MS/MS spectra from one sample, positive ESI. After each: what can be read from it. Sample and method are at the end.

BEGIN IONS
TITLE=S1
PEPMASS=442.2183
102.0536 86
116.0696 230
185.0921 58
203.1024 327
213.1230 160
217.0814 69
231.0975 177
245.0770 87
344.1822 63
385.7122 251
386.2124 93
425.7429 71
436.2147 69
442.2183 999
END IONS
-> Small ions: 116.0696 C5H10NO2+, 102.0536 C4H8NO2+. RT = 241 s

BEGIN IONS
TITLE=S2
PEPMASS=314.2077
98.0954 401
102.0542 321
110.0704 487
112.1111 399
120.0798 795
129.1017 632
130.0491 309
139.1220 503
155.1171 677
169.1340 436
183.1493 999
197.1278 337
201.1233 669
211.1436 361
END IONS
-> C15H28N3O4+; most likely C15H27N3O4 as [M+H]+. No structure assigned. (p = 0.82). RT = 244 s

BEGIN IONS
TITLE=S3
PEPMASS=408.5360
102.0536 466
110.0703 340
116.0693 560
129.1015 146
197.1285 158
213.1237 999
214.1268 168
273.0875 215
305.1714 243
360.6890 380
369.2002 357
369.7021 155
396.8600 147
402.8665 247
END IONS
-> Small ions: 116.0693 C5H10NO2+, 102.0536 C4H8NO2+. RT = 245 s

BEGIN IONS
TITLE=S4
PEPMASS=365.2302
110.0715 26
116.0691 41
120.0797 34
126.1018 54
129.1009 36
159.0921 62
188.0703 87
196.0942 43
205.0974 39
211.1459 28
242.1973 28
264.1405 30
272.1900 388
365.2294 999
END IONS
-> Small ions: 116.0691 C5H10NO2+. RT = 251 s

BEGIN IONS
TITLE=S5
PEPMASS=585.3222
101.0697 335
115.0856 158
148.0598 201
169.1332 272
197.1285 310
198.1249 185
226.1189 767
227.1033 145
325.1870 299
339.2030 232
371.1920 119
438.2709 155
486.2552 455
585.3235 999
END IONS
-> [M+H]+ of C26H44N6O9; a weak lead is CC(C)CC(NC(=O)C(CCC(N)=O)NC(=O)C1CCCN1C(=O)C(N)C(C)C)C(=O)NC(CCC(=O)O)C(=O)O or something close to it. (p = 0.52). RT = 253 s.
Structure candidates for C26H44N6O9 [M+H]+, most likely first: CC(C)CC(NC(=O)C(CCC(N)=O)NC(=O)C1CCCN1C(=O)C(N)C(C)C)C(=O)NC(CCC(=O)O)C(=O)O (22%); CCC(C)C(NC(=O)C(CCC(N)=O)NC(=O)C1CCCN1C(=O)C(N)C(C)C)C(=O)NC(CCC(=O)O)C(=O)O (in silico) (4%); other (74%)

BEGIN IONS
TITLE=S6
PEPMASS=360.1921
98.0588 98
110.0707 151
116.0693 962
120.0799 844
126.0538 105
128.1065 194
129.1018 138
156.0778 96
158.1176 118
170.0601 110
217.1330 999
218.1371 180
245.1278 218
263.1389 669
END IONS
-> [M+H]+ of C19H25N3O4; a weak lead is Pro-Phe-Pro, O=C(NC(Cc1ccccc1)C(=O)N1CCCC1C(=O)O)C1CCCN1 or something close to it. Class: Polypeptides. (p = 0.54). RT = 255 s.
Structure candidates for C19H25N3O4 [M+H]+, most likely first: Pro-Phe-Pro, O=C(NC(Cc1ccccc1)C(=O)N1CCCC1C(=O)O)C1CCCN1 (54%); Phe-Pro-Pro, NC(Cc1ccccc1)C(=O)N1CCCC1C(=O)N1CCCC1C(=O)O (8%); other (38%)

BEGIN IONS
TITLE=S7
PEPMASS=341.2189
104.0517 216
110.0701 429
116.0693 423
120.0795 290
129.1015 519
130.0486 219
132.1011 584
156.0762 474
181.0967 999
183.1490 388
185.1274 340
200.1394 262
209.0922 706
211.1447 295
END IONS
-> Small ions: 116.0693 C5H10NO2+. RT = 256 s

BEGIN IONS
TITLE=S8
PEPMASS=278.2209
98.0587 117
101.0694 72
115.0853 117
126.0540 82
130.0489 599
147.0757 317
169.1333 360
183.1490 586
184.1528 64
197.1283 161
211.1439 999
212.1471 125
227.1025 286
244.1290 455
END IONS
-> Small ions: 115.0853 C5H11N2O+, 101.0694 C4H9N2O+. RT = 256 s

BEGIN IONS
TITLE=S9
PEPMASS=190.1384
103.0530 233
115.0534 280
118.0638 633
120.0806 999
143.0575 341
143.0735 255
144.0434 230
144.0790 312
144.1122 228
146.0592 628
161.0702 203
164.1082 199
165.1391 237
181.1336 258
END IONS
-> Not annotated. RT = 261 s

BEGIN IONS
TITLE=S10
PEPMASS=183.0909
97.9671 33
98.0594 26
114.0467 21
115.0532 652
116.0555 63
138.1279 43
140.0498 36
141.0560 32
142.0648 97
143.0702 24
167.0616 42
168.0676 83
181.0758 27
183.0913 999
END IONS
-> [M+H]+ of C12H10N2, probably Harman, Cc1nccc2c1[nH]c1ccccc12. Class: Harmala alkaloids. (p = 0.89). RT = 261 s.
Structure candidates for C12H10N2 [M+H]+, most likely first: Harman, Cc1nccc2c1[nH]c1ccccc12 (89%); other (11%)

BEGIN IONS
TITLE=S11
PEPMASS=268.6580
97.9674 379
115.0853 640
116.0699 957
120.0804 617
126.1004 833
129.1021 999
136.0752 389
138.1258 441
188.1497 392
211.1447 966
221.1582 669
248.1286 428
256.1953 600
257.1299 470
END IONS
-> No annotation. RT = 262 s

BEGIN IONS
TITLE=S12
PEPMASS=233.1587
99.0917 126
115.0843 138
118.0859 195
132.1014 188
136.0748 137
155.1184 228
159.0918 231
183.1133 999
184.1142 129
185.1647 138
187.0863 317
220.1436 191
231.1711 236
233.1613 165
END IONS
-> Small ions: 155.1184 C8H15N2O+, 118.0859 C5H12NO2+, 115.0843 C5H11N2O+. RT = 265 s

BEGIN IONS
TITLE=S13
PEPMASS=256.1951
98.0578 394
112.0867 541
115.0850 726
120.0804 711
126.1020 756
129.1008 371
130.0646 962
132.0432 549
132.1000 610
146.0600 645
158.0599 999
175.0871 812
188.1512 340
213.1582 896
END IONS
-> Unknown. RT = 267 s

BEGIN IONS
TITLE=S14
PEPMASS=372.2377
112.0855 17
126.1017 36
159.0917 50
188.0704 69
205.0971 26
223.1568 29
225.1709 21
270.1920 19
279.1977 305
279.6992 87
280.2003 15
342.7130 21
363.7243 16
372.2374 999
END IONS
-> No confident match or formula. RT = 268 s

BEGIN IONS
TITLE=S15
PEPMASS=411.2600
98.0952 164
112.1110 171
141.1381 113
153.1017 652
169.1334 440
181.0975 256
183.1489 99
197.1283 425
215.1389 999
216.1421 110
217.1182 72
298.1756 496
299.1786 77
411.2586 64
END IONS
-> C20H35N4O5+; most likely C20H34N4O5 as [M+H]+. No structure assigned. (p = 0.86). RT = 270 s

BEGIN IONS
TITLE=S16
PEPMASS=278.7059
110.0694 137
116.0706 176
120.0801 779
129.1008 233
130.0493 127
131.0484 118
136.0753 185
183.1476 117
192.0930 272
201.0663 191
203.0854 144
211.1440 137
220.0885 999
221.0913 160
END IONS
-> Not annotated. RT = 271 s

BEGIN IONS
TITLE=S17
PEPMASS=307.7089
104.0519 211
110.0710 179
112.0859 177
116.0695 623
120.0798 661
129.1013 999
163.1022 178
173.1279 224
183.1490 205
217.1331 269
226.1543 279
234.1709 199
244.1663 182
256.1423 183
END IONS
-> Unassigned. RT = 272 s

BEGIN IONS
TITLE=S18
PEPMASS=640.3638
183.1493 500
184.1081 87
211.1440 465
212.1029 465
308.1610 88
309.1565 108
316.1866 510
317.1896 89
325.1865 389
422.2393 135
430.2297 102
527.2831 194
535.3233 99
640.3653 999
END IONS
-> C29H50N7O9+; most likely C29H49N7O9 as [M+H]+. No structure assigned. Class: Polypeptides. A better scan would help confirm this. (p = 0.85). RT = 274 s

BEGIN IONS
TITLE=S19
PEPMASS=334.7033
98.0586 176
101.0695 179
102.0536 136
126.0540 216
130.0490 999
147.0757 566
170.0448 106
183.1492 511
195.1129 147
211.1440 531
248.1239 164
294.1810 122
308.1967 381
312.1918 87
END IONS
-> Small ions: 102.0536 C4H8NO2+, 101.0695 C4H9N2O+. RT = 275 s

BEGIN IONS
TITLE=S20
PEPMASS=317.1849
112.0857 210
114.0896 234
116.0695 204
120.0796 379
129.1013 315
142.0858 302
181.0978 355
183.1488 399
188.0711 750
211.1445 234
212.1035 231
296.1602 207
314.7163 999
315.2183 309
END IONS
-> Small ions: 116.0695 C5H10NO2+. RT = 278 s

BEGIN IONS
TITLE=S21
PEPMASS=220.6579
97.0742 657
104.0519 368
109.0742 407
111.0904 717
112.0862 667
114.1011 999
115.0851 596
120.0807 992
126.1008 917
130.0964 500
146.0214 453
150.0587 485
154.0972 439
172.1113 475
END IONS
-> No annotation. RT = 280 s

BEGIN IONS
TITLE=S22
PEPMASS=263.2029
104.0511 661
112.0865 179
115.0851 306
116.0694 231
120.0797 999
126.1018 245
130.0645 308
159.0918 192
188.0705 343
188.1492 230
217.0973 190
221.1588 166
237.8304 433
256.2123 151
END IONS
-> Unassigned. RT = 282 s

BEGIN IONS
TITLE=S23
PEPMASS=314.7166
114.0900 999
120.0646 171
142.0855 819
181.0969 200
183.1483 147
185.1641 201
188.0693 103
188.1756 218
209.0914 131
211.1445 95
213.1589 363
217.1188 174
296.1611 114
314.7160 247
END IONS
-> Unassigned. RT = 282 s

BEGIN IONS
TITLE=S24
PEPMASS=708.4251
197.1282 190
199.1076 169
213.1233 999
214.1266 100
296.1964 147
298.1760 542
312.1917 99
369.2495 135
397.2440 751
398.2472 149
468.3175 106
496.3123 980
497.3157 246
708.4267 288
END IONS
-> [M+H]+ of C34H57N7O9; probably CC(C)C(NC(=O)C(NC(=O)C1CCCN1C(=O)C(N)C(C)O)C(C)C)C(=O)NC(C(=O)N1CCCC1C(=O)N1CCCC1C(=O)O)C(C)C or a near isomer. Class: Polypeptides. (p = 0.79). RT = 285 s.
Structure candidates for C34H57N7O9 [M+H]+, most likely first: CC(C)C(NC(=O)C(NC(=O)C1CCCN1C(=O)C(N)C(C)O)C(C)C)C(=O)NC(C(=O)N1CCCC1C(=O)N1CCCC1C(=O)O)C(C)C (79%); other (21%)

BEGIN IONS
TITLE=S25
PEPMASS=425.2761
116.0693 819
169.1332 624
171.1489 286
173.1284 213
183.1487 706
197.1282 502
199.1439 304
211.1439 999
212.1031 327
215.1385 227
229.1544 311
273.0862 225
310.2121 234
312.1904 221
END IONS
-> C21H37N4O5+; most likely C21H36N4O5 as [M+H]+. No structure assigned. A better scan would help confirm this. (p = 0.78). RT = 288 s.
Structure candidates for C21H36N4O5 [M+H]+, most likely first: CC(C)CC(N)C(=O)N1CCCC1C(=O)NC(C(=O)N1CCCC1C(=O)O)C(C)C (in silico) (10%); CCC(C)C(N)C(=O)N1CCCC1C(=O)NC(C(=O)N1CCCC1C(=O)O)C(C)C (in silico) (3%); other (87%)

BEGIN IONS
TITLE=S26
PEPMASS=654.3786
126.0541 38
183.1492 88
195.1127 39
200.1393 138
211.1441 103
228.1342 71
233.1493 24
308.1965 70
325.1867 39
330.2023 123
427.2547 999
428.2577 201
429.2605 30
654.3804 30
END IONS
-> [M+H]+ of C30H51N7O9; a weak lead is CCC(C)C(NC(=O)C(N)CC(N)=O)C(=O)N1CCCC1C(=O)N1CCCC1C(=O)NC(CC(C)C)C(=O)NC(C(=O)O)C(C)O or something close to it. Class: Polypeptides. (p = 0.52). RT = 292 s.
Structure candidates for C30H51N7O9 [M+H]+, most likely first: CCC(C)C(NC(=O)C(N)CC(N)=O)C(=O)N1CCCC1C(=O)N1CCCC1C(=O)NC(CC(C)C)C(=O)NC(C(=O)O)C(C)O (37%); CC(C)CC(NC(=O)C1CCCN1C(=O)C1CCCN1C(=O)C(CC(C)C)NC(=O)C(N)CC(N)=O)C(=O)NC(C(=O)O)C(C)O (6%); other (57%)

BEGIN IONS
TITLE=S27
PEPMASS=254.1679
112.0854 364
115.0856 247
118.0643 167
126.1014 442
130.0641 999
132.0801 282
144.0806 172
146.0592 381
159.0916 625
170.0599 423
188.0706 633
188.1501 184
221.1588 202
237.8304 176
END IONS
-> Not annotated. RT = 292 s

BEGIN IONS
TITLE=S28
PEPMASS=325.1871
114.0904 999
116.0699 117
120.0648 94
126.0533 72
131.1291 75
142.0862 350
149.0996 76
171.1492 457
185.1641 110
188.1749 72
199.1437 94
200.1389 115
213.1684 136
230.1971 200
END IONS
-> Small ions: 131.1291 C5H15N4+, 116.0699 C5H10NO2+. RT = 293 s

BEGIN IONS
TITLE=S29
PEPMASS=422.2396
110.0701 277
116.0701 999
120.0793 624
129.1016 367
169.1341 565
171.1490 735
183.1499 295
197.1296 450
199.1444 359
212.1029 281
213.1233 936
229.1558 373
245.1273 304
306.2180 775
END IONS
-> Tentative formulas, best first: C25H32N3O3+, score 0.26. Small ions: 169.1341 C9H17N2O+, 116.0701 C5H10NO2+. RT = 293 s

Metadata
Organism or sample type: Photorhabdus or Xenorhabdus
Instrument: impact
Preparation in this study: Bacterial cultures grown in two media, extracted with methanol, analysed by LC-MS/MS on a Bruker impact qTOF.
Sample: extract: methanol; method: Bruker impact qTOF LC-MS/MS; material: bacterial culture extract
Data set: PhotoXeno Thai screen
Accession: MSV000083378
